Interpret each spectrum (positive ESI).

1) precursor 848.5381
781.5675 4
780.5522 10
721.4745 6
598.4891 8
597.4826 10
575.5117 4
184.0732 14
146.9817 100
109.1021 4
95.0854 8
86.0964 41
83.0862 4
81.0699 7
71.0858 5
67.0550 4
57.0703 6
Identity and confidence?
Best ion formula, uncertain: C45H80NNaO10P+. Another ion of the same compound would help confirm this. Confidence 0.64. tR 453 s.
Peak assignments: 57.0703: C4H9+; 71.0858: C5H11+; 81.0699: C6H9+; 86.0964: C5H12N+; 95.0854: C7H11+; 146.9817: C2H5NaO4P+

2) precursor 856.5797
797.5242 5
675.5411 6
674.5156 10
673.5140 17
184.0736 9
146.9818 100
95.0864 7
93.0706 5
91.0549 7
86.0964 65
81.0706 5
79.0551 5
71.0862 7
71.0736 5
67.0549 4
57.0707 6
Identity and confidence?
Best ion formula, uncertain: C48H84NNaO8P+. Confidence 0.59. tR 443 s.
Peak assignments: 57.0707: C4H9+; 67.0549: C5H7+; 71.0862: C5H11+; 79.0551: C6H7+; 81.0706: C6H9+; 86.0964: C5H12N+; 91.0549: C7H7+; 93.0706: C7H9+; 95.0864: C7H11+; 146.9818: C2H5NaO4P+

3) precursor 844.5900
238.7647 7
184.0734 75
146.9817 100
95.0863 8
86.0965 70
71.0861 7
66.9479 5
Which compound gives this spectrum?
Best ion formula, uncertain: C47H84NNaO8P+. tR 447 s.
Peak assignments: 71.0861: C5H11+; 86.0965: C5H12N+; 95.0863: C7H11+; 146.9817: C2H5NaO4P+

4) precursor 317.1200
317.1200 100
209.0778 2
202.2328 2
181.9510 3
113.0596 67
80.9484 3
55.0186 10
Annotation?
C12H22NaO8+; most likely C12H22O8 as [M+Na]+. No structure assigned. Another ion of the same compound would help confirm this. Confidence 0.74. tR 439 s.
Peak assignments: 55.0186: C3H3O+; 113.0596: C6H9O2+; 317.1200: C12H22NaO8+ precursor

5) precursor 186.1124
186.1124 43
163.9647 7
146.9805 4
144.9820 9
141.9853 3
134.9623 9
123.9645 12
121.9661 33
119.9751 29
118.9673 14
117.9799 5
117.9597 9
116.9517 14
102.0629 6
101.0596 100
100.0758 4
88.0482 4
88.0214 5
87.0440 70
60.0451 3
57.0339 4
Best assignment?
Best ion formula, uncertain: C9H16NO3+. Confidence 0.63. tR 455 s.
Peak assignments: 57.0339: C3H5O+; 87.0440: C4H7O2+ loss of C5H9NO; 100.0758: C5H10NO+ loss of C4H6O2; 101.0596: C5H9O2+ loss of C4H7NO; 186.1124: C9H16NO3+ precursor

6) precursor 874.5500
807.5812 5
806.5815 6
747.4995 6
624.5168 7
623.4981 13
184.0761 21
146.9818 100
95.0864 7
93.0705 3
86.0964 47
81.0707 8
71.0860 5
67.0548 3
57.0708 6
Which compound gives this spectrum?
Unassigned. tR 444 s.

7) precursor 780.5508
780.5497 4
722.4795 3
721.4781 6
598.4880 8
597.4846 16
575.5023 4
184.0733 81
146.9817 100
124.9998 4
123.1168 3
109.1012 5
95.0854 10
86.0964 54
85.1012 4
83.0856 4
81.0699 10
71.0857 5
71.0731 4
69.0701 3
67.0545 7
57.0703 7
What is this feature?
Best ion formula, uncertain: C44H79NO8P+. Class: Glycerophospholipids. Confidence 0.82. tR 448 s.
Peak assignments: 57.0703: C4H9+; 67.0545: C5H7+; 71.0857: C5H11+; 81.0699: C6H9+; 86.0964: C5H12N+; 95.0854: C7H11+; 109.1012: C8H13+; 124.9998: C2H6O4P+; 184.0733: C5H15NO4P+; 721.4781: C41H70O8P+ loss of C3H9N; 780.5497: C44H79NO8P+ precursor

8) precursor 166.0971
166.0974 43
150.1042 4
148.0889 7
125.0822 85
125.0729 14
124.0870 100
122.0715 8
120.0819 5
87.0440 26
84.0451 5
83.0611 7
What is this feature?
C8H12N3O+; most likely C8H11N3O as [M+H]+. No structure assigned. Confidence 0.88. tR 453 s.
Peak assignments: 83.0611: C4H7N2+ loss of C4H5NO; 84.0451: C4H6NO+ loss of C4H6N2; 122.0715: C6H8N3+ loss of C2H4O; 124.0870: C6H10N3+ loss of C2H2O; 148.0889: C8H10N3+ loss of H2O; 166.0974: C8H12N3O+ precursor
Chance of each structure for C8H11N3O [M+H]+: 9% N-(2,5-dimethylpyrimidin-4-yl)acetamide, CC(=O)Nc1nc(C)ncc1C (in silico); 4% CC(=O)Nc1cnc(C)nc1C (in silico); 4% CC(=O)Nc1nc(C)cnc1C (in silico); 83% not listed

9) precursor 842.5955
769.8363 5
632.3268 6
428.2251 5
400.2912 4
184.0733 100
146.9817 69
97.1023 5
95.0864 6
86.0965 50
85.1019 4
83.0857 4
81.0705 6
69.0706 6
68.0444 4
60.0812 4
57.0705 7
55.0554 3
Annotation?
Tentatively the lipid PC 38:4;O2 (C46H84NO10P, [M+H]+). Confidence 0.56. tR 450 s.
Peak assignments: 57.0705: C4H9+; 69.0706: C5H9+; 81.0705: C6H9+; 85.1019: C6H13+; 86.0965: C5H12N+; 95.0864: C7H11+; 97.1023: C7H13+; 184.0733: C5H15NO4P+

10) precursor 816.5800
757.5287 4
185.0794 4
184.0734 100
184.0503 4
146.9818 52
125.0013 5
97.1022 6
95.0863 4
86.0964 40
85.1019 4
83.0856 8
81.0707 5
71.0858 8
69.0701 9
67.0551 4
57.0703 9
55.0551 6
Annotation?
No confident match or formula. tR 456 s.

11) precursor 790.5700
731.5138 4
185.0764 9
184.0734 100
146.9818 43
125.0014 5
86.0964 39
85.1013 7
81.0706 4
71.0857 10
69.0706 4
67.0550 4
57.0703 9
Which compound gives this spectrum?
Best ion formula, uncertain: C44H82NNaO7P+. Confidence 0.56. tR 446 s.
Peak assignments: 57.0703: C4H9+; 71.0857: C5H11+; 85.1013: C6H13+; 86.0964: C5H12N+; 146.9818: C2H5NaO4P+

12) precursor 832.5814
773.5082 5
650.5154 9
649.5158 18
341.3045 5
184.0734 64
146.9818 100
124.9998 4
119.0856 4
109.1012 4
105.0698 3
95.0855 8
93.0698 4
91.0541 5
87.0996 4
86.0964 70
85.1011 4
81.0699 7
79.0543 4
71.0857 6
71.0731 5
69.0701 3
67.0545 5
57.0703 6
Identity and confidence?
C46H84NNaO8P+; most likely C46H84NO8P as [M+Na]+. No structure assigned. Class: Glycerophospholipids. Confidence 0.85. tR 442 s.
Peak assignments: 57.0703: C4H9+; 67.0545: C5H7+; 71.0857: C5H11+; 81.0699: C6H9+; 86.0964: C5H12N+; 91.0541: C7H7+; 95.0855: C7H11+; 146.9818: C2H5NaO4P+; 341.3045: C21H41O3+; 773.5082: C43H75NaO8P+ loss of C3H9N

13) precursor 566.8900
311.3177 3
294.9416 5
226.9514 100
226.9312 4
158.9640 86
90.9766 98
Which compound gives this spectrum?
Likely inorganic or metal-containing ion. Confidence 0.80. tR 444 s.

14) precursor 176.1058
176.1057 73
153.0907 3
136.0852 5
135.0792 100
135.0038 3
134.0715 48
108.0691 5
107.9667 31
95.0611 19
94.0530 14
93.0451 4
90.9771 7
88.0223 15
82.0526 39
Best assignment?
Best ion formula, uncertain: C11H14NO+. Confidence 0.86. tR 453 s.
Peak assignments: 135.0792: C9H11O+ loss of C2H3N; 176.1057: C11H14NO+ precursor

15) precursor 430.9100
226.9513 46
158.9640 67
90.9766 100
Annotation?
Likely inorganic or metal-containing ion. Confidence 0.80. tR 445 s.

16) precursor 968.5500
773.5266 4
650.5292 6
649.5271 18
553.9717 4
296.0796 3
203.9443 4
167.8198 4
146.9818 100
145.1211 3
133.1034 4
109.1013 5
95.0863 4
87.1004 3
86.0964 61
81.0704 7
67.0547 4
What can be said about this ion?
Unassigned. tR 446 s.

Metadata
Mass spectrometer: Q Exactive
Preparation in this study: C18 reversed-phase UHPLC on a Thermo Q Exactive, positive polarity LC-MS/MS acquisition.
Run type: pooled QC
Method: C18 RP-UHPLC, positive mode, Q Exactive
Dataset: ONR HumanStudy
